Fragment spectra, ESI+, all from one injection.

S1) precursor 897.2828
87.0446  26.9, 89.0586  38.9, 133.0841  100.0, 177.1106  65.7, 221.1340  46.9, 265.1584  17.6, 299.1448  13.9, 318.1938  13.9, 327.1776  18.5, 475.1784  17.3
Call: Small ions: 89.0586 C4H9O2+, 87.0446 C4H7O2+. tR 4.3 min.

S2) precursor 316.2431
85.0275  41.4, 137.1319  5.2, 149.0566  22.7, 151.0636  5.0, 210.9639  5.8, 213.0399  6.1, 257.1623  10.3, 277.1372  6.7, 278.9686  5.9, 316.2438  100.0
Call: No confident match or formula. tR 4.3 min.

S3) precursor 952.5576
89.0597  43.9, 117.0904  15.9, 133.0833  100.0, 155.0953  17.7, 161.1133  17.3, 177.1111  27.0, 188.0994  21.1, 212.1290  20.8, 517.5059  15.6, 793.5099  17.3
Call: Best ion formula, uncertain: C52H83KNO12+. Another ion of the same compound would help confirm this. tR 4.3 min.

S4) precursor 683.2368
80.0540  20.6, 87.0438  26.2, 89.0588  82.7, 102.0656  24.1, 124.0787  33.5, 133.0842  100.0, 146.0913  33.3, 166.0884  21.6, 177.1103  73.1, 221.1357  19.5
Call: Small ions: 146.0913 C5H12N3O2+, 102.0656 C3H8N3O+, 89.0588 C4H9O2+, 87.0438 C4H7O2+. tR 4.4 min.

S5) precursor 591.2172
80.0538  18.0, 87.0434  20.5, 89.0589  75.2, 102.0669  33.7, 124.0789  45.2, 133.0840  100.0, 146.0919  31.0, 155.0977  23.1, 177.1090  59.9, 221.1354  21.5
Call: Small ions: 89.0589 C4H9O2+, 87.0434 C4H7O2+. tR 4.4 min.

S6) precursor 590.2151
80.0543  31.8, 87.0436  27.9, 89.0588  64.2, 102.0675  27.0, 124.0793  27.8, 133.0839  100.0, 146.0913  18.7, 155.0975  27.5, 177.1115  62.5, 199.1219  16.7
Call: Small ions: 146.0913 C5H12N3O2+, 89.0588 C4H9O2+, 87.0436 C4H7O2+. tR 4.4 min.

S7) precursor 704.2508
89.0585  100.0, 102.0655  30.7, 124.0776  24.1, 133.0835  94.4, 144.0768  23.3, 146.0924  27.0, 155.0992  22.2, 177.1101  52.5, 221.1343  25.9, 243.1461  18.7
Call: Ranked ion formulas (unconfirmed): C31H36F2N7O10+ (score 0.81, explains 96%). The first would be C31H35F2N7O10 as [M+H]+. Assuming C31H36F2N7O10+: fragments: 146.0924 C5H12N3O2+, 144.0768 C5H10N3O2+, 124.0776 C4H11FNO2+, 102.0655 C3H8N3O+. tR 4.4 min.

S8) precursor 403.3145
159.1154  22.7, 164.9812  13.2, 172.1235  12.7, 199.1365  12.9, 214.1716  15.8, 255.2070  12.9 C14H27N2O2+, 367.2922  16.1, 385.3063  100.0 C21H41N2O4+ loss of H2O, 386.3093  17.2, 403.3173  46.2 C21H43N2O5+ precursor
Call: Best ion formula, uncertain: C21H43N2O5+. This scan alone may not settle the call. tR 4.4 min.

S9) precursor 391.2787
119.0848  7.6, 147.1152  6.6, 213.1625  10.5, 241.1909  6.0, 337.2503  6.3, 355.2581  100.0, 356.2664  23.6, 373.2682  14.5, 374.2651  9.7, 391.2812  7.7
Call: Ranked ion formulas (unconfirmed): C19H39N2O6+ (score 0.24, explains 65%). Mass differences fit H2O to 373.2682, 2 H2O to 355.2581. tR 4.5 min.

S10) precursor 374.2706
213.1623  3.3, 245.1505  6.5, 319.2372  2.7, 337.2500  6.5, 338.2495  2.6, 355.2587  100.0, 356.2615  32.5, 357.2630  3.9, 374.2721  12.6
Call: Best ion formula, uncertain: C23H36NO3+. This scan alone may not settle the call. Some main peaks are unassigned, so the spectrum may be mixed. tR 4.6 min.

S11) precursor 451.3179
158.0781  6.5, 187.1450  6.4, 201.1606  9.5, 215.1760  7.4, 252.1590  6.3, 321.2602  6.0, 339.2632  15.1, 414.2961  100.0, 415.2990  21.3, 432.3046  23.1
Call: Best ion formula, uncertain: C25H43N2O5+. This scan alone may not settle the call. Some main peaks are unassigned, so the spectrum may be mixed. tR 4.7 min.

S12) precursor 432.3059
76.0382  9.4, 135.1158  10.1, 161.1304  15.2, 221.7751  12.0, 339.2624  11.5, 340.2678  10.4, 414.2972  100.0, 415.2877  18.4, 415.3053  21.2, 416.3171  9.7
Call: Ranked ion formulas (unconfirmed): C21H42N3O6+ (score 0.37, explains 51%). Mass differences fit H2O to 414.2972. Small ions: 76.0382 C2H6NO2+. tR 4.7 min.

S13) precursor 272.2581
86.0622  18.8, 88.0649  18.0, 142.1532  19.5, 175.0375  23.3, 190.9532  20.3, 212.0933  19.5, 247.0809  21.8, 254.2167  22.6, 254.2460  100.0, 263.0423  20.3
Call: Ranked ion formulas (unconfirmed): C16H34NO2+ (score 0.36, explains 15%). Mass differences fit H2O to 254.2460. tR 4.7 min.

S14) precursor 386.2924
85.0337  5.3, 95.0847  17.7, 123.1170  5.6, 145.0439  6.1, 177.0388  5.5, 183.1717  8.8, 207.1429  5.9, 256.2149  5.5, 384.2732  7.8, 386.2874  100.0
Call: Best ion formula, uncertain: C21H40NO5+. This scan alone may not settle the call. tR 4.8 min.

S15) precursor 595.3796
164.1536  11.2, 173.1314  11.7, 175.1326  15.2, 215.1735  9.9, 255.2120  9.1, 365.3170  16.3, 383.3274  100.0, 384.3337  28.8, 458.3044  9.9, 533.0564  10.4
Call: The ion is C33H55O9+. This scan alone may not settle the call. tR 4.8 min.

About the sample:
Species: Homo sapiens
Acquired on: impact
Preparation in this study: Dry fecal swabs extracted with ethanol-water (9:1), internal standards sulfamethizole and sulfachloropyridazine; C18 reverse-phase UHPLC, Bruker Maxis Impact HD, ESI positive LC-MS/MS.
Extract: ethanol-water (9:1)
Time: day 18
Material: feces
Method: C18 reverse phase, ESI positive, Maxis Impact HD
Clinical group: healthy
Project: Malawi Legume Study
Repository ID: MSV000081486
